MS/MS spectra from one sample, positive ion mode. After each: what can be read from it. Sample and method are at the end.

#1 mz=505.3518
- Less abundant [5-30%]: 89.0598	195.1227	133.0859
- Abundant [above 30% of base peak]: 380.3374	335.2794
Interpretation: Small ions: 89.0598 C4H9O2+. Retention 670 s.

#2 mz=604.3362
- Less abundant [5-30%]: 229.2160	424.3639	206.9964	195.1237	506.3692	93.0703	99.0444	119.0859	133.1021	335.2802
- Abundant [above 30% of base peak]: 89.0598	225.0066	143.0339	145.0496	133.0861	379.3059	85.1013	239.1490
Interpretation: Small ions: 145.0496 C6H9O4+, 143.0339 C6H7O4+, 119.0859 C9H11+, 99.0444 C5H7O2+, 93.0703 C7H9+, 89.0598 C4H9O2+, 85.1013 C6H13+. Possible markers: 89.0598 (polyethylene glycol unit). Retention 663 s.

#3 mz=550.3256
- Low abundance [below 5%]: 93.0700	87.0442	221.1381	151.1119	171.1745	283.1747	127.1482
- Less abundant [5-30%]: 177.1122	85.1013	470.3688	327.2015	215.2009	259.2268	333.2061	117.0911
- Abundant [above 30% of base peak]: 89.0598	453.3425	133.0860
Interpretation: Neutral losses: SO3 to 470.3688. Small ions: 117.0911 C6H13O2+, 89.0598 C4H9O2+, 85.1013 C6H13+. Possible markers: 89.0598 (polyethylene glycol unit). Retention 619 s.

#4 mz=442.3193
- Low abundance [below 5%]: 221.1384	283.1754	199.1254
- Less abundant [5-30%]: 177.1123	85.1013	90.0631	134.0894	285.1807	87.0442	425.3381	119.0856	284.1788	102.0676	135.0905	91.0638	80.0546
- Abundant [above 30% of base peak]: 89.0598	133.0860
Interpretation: Small ions: 119.0856 C9H11+, 89.0598 C4H9O2+, 87.0442 C4H7O2+, 85.1013 C6H13+. Possible markers: 89.0598 (polyethylene glycol unit). Retention 625 s.

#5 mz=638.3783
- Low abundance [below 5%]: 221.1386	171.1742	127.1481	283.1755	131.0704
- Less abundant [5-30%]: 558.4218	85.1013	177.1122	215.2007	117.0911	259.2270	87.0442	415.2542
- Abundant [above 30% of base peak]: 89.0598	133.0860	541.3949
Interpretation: Neutral losses: SO3 to 558.4218. Small ions: 117.0911 C6H13O2+, 89.0598 C4H9O2+, 87.0442 C4H7O2+, 85.1013 C6H13+. Possible markers: 89.0598 (polyethylene glycol unit). Retention 622 s.

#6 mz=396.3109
- Less abundant [5-30%]: 87.0442 [C4H7O2+]	99.0441 [C5H7O2+]	119.0856 [C9H11+]	93.0700 [C7H9+]	133.0860	107.0856 [C8H11+]	175.0969 [C8H15O4+]	153.1275 [C10H17O+]	85.1013 [C6H13+]	95.0856 [C7H11+]	151.1118 [C10H15O+]	229.2062	211.1694 [C13H23O2+ (C10H19NO2 lost)]
- Abundant [above 30% of base peak]: 175.1483 [C13H19+]	135.1169 [C10H15+]	133.1012	193.1588 [C13H21O+]	89.0598
Interpretation: Ion C23H42NO4+, likely [M+NH4]+ of C23H38O4; structure open. Retention 643 s.

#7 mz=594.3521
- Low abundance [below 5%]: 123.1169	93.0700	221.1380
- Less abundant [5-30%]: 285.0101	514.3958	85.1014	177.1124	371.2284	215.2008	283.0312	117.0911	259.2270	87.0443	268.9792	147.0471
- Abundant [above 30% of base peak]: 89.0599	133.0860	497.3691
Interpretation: Neutral losses: SO3 to 514.3958. Small ions: 117.0911 C6H13O2+, 89.0599 C4H9O2+, 87.0443 C4H7O2+, 85.1014 C6H13+. Possible markers: 89.0599 (polyethylene glycol unit). Retention 622 s.

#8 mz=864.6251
- Low abundance [below 5%]: 97.1011	257.2480	175.0961	669.6954	111.1166	521.2294	358.2201	161.1164	222.2194	196.1130
- Less abundant [5-30%]: 87.0442 [C4H7O2+]	85.1013 [C6H13+]	117.0911 [C6H13O2+]	177.1117 [C8H17O4+]
- Abundant [above 30% of base peak]: 89.0598 [C4H9O2+]	133.0860
Interpretation: Ion C42H90NO16+, likely [M+NH4]+ of C42H86O16; structure open. Class: Organooxygen compounds. Retention 651 s.
Possible structures for C42H86O16 [M+NH4]+ (probability): 0.30 CCCCCCCCCCCCOCCOCCOCCOCCOCCOCCOCCOCCOCCOCCOCCOCCOCCOCCOCCO; 0.70 none of these

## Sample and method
Source given for the study: environmental samples
Mass spectrometer: Q Exactive
Study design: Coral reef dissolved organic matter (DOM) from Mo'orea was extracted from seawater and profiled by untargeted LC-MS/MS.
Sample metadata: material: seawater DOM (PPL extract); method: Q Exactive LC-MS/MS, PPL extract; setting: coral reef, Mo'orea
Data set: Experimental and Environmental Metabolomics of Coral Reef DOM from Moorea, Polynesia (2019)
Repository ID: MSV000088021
